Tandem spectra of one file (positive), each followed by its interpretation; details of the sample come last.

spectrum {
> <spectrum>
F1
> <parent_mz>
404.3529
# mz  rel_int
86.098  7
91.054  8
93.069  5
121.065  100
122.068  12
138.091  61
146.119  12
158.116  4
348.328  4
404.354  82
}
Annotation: Ion C26H46NO2+, likely [M+H]+ of C26H45NO2; structure open. This scan alone may not settle the call. It comes off at 7.2 min.
Chance of each structure for C26H45NO2 [M+H]+: 10% C18 0 N-Acyl Tyramine, CCCCCCCCCCCCCCCCCC(=O)NCCc1ccc(O)cc1 (in silico); 5% N-[(4-methoxyphenyl)methyl]octadecanamide, CCCCCCCCCCCCCCCCCC(=O)NCc1ccc(OC)cc1; 3% CCCCCCCCCCCCCCCCCC(=O)NCCc1cccc(O)c1 (in silico); 82% other

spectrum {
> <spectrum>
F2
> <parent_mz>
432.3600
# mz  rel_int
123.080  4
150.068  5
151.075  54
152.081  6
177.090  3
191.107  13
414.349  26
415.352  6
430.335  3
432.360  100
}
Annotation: Mass differences fit H2O to 414.349. Ranked ion formulas (unconfirmed): C26H46N3O2+, score 0.46. It comes off at 7.2 min.

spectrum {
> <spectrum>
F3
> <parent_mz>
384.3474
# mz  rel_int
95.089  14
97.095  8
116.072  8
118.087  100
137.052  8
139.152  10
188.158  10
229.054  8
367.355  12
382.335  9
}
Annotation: The ion is C23H46NO3+. It comes off at 7.2 min.

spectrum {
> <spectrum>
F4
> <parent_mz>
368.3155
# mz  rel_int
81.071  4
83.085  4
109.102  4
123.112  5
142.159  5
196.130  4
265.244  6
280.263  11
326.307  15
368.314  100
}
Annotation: Best ion formula, uncertain: C22H42NO3+. It comes off at 7.2 min.

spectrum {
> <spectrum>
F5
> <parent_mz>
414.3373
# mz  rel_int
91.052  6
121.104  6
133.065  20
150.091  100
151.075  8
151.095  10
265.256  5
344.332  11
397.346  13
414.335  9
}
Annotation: Ion C27H44NO2+, likely [M+H]+ of C27H43NO2; structure open. It comes off at 7.3 min.
Chance of each structure: 7% CCCCCCCCC=CCCCCCCCC(=O)NC(CO)Cc1ccc(O)cc1 as [M+H-H2O]+; 3% N-(1-oxo-3-phenylpropan-2-yl)octadec-9-enamide, CCCCCCCCC=CCCCCCCCC(=O)NC(C=O)Cc1ccccc1 as [M+H]+; 90% other

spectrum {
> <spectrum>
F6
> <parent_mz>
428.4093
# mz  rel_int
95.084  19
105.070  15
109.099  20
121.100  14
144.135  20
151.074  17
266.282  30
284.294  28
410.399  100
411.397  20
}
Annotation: Mass differences fit H2O to 410.399. Tentatively the lipid Cer 26:0;O2 (C26H53NO3, [M+H]+). Much of the strong signal is not assigned to this ion. It comes off at 7.3 min.

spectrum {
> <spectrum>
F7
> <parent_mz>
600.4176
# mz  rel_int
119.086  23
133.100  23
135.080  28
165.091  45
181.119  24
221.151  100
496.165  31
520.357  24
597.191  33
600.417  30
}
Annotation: Low-mass fragments fit 119.086 C9H11+. It comes off at 7.3 min.

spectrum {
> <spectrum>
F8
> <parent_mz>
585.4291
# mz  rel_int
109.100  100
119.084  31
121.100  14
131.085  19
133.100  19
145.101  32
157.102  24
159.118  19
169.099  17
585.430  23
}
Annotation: [M+H]+ of C40H56O3; a weak lead is Antheraxanthin, CC(C=CC=C(C)C=CC1=C(C)CC(O)CC1(C)C)=CC=CC=C(C)C=CC=C(C)C=CC12OC1(C)CC(O)CC2(C)C or something close to it. Likely class: Prenol lipids. It comes off at 7.2 min.
Chance of each structure for C40H56O3 [M+H]+: 30% capsanthin, CC(C=CC=C(C)C=CC(=O)C1(C)CC(O)CC1(C)C)=CC=CC=C(C)C=CC=C(C)C=CC1=C(C)CC(O)CC1(C)C; 26% Antheraxanthin, CC(C=CC=C(C)C=CC1=C(C)CC(O)CC1(C)C)=CC=CC=C(C)C=CC=C(C)C=CC12OC1(C)CC(O)CC2(C)C; 6% CC(=O)CCCC(C)(C)C(=O)C=CC(C)=CC=CC(C)=CC=CC=C(C)C=CC=C(C)C=CC12OC1(C)CCCC2(C)C; 38% other

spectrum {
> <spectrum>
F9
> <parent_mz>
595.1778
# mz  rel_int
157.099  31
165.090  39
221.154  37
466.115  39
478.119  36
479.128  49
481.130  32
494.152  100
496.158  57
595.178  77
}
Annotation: Not annotated. It comes off at 7.2 min.

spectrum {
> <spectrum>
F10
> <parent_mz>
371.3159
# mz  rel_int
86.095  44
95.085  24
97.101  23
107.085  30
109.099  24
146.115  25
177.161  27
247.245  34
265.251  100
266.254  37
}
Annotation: Low-mass fragments fit 107.085 C8H11+, 97.101 C7H13+, 95.085 C7H11+, 86.095 C5H12N+. It comes off at 7.1 min.

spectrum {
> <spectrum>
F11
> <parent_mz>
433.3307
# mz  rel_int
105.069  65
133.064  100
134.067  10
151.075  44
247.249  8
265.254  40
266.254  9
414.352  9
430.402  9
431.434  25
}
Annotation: Best ion formula, uncertain: C27H45O4+. The call may need more than this one scan. It comes off at 7.4 min.

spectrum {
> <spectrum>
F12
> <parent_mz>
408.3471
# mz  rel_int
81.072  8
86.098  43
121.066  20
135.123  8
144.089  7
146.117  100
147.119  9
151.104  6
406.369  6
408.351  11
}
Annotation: Ion C25H46NO3+, likely [M+H]+ of C25H45NO3; structure open. Likely class: Carboxylic acids and derivatives. It comes off at 7.2 min.
Chance of each structure for C25H45NO3 [M+H]+: 32% CCCCCC=CCC=CCCCCCCCC(=O)NC(CC(C)C)C(=O)OC; 68% other

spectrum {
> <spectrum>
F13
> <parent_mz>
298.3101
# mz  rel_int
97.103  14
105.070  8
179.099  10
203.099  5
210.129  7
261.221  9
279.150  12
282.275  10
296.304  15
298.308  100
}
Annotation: Best ion formula, uncertain: C19H40NO+. It comes off at 7.3 min.

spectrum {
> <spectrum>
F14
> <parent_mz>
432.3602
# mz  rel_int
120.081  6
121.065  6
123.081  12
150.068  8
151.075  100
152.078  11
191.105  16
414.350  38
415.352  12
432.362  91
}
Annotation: Mass differences fit H2O to 414.350. Low-mass fragments fit 123.081 C8H11O+, 121.065 C8H9O+, 120.081 C8H10N+. Ranked ion formulas (unconfirmed): C24H51NO3P+, score 0.23. It comes off at 7.2 min.

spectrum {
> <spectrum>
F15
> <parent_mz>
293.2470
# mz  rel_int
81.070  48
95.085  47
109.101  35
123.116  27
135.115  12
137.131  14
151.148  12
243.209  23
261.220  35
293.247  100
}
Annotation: Mass differences fit CH4O to 261.220. Tentatively the lipid FA 18:3 methyl ester (C19H32O2, [M+H]+). It comes off at 7.1 min.

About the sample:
Organism: Homo sapiens
Acquired on: maXis
Study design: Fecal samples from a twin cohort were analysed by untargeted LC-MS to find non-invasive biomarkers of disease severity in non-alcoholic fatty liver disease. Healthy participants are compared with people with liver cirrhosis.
Sample metadata: extract: methanol-water (1:1); method: reverse phase C18, ESI positive, maXis II; clinical group: healthy; material: feces
Project: twin study
Tags: fecal, NAFLD, twins
